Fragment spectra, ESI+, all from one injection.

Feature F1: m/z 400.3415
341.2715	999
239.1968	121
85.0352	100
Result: The ion is C23H46NO4+. It comes off at 7.3 min.

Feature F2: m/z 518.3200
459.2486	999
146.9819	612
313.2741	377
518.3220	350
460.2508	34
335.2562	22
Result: A weak lead: LPC 16:0, C24H50NO7P, [M+Na]+. Confidence 0.64. It comes off at 7.3 min.
Peaks: 518.3220 = C24H50NNaO7P+ (precursor); 459.2486 = C21H41NaO7P+ (C3H9N lost); 313.2741 = C19H37O3+; 146.9819 = C2H5NaO4P+

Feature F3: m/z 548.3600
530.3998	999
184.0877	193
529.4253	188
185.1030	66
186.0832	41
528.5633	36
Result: Best ion formula, uncertain: C28H53NO7P+. What was isolated is the M+2 isotope of that ion. It comes off at 7.4 min.

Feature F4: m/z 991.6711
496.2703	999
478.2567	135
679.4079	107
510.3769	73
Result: The ion is C48H101N2O14P2+. A better scan would help confirm this. Confidence 0.94. It comes off at 7.4 min.
Peaks: 679.4079 = C29H65N2O11P2+; 510.3769 = C29H52NO6+; 496.2703 = C29H38NO6+

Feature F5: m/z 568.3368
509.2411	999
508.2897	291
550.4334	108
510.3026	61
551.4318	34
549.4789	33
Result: The ion is C28H52NNaO7P+. A better scan would help confirm this. Much of the strong signal is not assigned to this ion. It comes off at 7.5 min.

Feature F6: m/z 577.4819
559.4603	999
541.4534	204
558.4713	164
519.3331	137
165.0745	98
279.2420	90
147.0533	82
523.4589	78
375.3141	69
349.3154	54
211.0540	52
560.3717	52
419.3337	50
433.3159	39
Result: The ion is C36H65O5+. A better scan would help confirm this. Much of the strong signal is not assigned to this ion. It comes off at 7.5 min.

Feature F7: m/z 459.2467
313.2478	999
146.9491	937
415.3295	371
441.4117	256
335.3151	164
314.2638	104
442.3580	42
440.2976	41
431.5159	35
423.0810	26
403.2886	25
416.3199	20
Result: Best ion formula, uncertain: C21H41NaO7P+. A better scan would help confirm this. It comes off at 7.7 min.

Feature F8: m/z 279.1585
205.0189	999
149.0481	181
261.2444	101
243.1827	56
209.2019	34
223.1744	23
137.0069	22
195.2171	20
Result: The ion is C16H23O4+. A better scan would help confirm this. Much of the strong signal is not assigned to this ion. It comes off at 7.8 min.

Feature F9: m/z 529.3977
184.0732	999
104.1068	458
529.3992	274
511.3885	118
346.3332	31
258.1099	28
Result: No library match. Tentative formulas, best first: C32H53N2O4+ 0.67; C25H58N2O7P+ 0.31. The first would be C32H52N2O4 as [M+H]+. If C32H53N2O4+: peaks explained: 511.3885 C32H51N2O3+, 104.1068 C5H14NO+. Mass differences fit H2O to 511.3885. It comes off at 7.8 min.

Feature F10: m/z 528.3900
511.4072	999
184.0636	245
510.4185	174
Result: Best ion formula, uncertain: C29H54NO7+. A better scan would help confirm this. Much of the strong signal is not assigned to this ion. It comes off at 7.8 min.

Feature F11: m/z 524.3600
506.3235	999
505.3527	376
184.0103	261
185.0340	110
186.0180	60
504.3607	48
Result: Best ion formula, uncertain: C26H53NO7P+. What was isolated is the M+2 isotope of that ion. Confidence 0.80. It comes off at 7.8 min.

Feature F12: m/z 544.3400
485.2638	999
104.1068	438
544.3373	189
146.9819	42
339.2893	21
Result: Probably LPC 20:4, C28H50NO7P, as [M+H]+. Confidence 0.87. It comes off at 7.9 min.
Peaks: 544.3373 = C28H51NO7P+ (precursor); 485.2638 = C25H42O7P+ (C3H9N lost); 104.1068 = C5H14NO+

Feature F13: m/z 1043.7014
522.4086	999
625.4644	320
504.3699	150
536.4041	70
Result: The ion is C52H105N2O14P2+. A better scan would help confirm this. Much of the strong signal is not assigned to this ion. It comes off at 7.9 min.

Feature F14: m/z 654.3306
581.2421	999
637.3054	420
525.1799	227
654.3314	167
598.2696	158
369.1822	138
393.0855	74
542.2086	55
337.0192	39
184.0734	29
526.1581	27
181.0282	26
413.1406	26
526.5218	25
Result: Best ion formula, uncertain: C33H54NO8P2+. Confidence 0.58. It comes off at 8.0 min.
Chance of each structure for C33H50O8P2 [M+NH4]+: CC(C)(C)c1ccc(OP2(=O)OCC3(CO2)COP(=O)(Oc2ccc(C(C)(C)C)cc2C(C)(C)C)OC3)c(C(C)(C)C)c1, p=0.33; other, p=0.67
Peaks: 654.3314 = C33H54NO8P2+ (precursor); 637.3054 = C33H51O8P2+ (NH3 lost); 598.2696 = C29H46NO8P2+ (C4H8 lost); 581.2421 = C29H43O8P2+ (C4H11N lost); 542.2086 = C25H38NO8P2+; 525.1799 = C25H35O8P2+; 393.0855 = C15H23O8P2+; 369.1822 = C19H30O5P+

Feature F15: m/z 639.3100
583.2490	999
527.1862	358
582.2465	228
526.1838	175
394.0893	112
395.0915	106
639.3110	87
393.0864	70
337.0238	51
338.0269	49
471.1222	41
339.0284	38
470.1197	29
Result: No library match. Tentative formulas, best first: C31H47N2O12+ 0.14. Mass differences fit C4H8 to 583.2490. It comes off at 8.0 min.

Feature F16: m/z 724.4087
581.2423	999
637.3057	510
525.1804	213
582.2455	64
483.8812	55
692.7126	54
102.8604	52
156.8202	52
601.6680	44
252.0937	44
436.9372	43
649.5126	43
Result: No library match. Tentative formulas, best first: C34H62NO15+ 0.47. It comes off at 8.0 min.

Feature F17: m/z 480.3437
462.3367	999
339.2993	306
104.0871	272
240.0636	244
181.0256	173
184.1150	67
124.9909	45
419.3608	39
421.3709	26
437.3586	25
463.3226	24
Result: The ion is C24H51NO6P+. A better scan would help confirm this. It comes off at 8.2 min.

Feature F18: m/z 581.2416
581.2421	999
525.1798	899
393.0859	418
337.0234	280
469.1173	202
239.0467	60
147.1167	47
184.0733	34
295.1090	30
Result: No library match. No confident formula. Mass differences fit C4H8 to 525.1798. Low-mass fragments fit 147.1167 C11H15+. It comes off at 8.2 min.

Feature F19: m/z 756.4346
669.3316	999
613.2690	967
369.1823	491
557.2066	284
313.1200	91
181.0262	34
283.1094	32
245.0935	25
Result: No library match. Tentative formulas, best first: C48H58N3O5+ 0.08. It comes off at 8.2 min.

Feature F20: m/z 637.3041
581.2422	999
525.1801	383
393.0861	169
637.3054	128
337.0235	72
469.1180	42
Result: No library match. Tentative formulas, best first: C29H49O15+ 0.77. The first would be C29H48O15 as [M+H]+. If C29H49O15+: peaks explained: 581.2422 C25H41O15+, 525.1801 C21H33O15+, 469.1180 C17H25O15+, 393.0861 C11H21O15+, 337.0235 C7H13O15+. Mass differences fit C4H8 to 581.2422. It comes off at 8.3 min.

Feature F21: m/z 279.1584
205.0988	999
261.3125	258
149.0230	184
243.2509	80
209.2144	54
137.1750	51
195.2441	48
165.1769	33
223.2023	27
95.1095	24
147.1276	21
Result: The ion is C16H23O4+. A better scan would help confirm this. Much of the strong signal is not assigned to this ion. It comes off at 8.3 min.

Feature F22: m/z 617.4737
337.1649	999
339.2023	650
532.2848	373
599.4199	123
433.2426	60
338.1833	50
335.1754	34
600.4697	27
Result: Best ion formula, uncertain: C36H66NaO6+. A better scan would help confirm this. It comes off at 8.4 min.

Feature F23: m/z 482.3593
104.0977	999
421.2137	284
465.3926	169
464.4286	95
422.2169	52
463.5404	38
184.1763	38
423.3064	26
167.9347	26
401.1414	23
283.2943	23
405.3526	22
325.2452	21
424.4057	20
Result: The ion is C24H53NO6P+. A better scan would help confirm this. Much of the strong signal is not assigned to this ion. It comes off at 8.4 min.

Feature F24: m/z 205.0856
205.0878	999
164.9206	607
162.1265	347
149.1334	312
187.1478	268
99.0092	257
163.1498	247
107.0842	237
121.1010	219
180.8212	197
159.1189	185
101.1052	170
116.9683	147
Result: Best ion formula, uncertain: C12H13O3+. A better scan would help confirm this. It comes off at 8.5 min.

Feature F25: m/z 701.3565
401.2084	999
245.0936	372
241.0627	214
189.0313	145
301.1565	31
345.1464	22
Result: Best ion formula, uncertain: C35H59O10P2+. Confidence 0.75. It comes off at 8.6 min.
Peaks: 401.2084 = C20H34O6P+; 245.0936 = C11H18O4P+; 241.0627 = C11H14O4P+; 189.0313 = C7H10O4P+

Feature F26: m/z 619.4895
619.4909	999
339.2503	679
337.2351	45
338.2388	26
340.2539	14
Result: Best ion formula, uncertain: C36H68NaO6+. Confidence 0.61. It comes off at 8.8 min.
Peaks: 619.4909 = C36H68NaO6+ (precursor); 339.2503 = C18H36NaO4+; 337.2351 = C18H34NaO4+

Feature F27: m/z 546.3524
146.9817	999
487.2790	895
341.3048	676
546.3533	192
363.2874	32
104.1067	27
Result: Probably LPC 18:0, C26H54NO7P, as [M+Na]+. Confidence 0.74. It comes off at 8.8 min.
Peaks: 546.3533 = C26H54NNaO7P+ (precursor); 487.2790 = C23H45NaO7P+ (C3H9N lost); 341.3048 = C21H41O3+; 146.9817 = C2H5NaO4P+

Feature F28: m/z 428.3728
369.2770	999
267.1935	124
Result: Best ion formula, uncertain: C25H50NO4+. Much of the strong signal is not assigned to this ion. It comes off at 8.8 min.

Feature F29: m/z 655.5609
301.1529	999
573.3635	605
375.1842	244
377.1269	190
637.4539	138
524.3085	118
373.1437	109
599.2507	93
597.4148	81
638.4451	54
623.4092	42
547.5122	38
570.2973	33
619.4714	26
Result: Best ion formula, uncertain: C38H75N2O6+. A better scan would help confirm this. It comes off at 8.8 min.

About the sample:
Organism or sample type: Homo sapiens
Acquired on: LTQ Velos ETD
Preparation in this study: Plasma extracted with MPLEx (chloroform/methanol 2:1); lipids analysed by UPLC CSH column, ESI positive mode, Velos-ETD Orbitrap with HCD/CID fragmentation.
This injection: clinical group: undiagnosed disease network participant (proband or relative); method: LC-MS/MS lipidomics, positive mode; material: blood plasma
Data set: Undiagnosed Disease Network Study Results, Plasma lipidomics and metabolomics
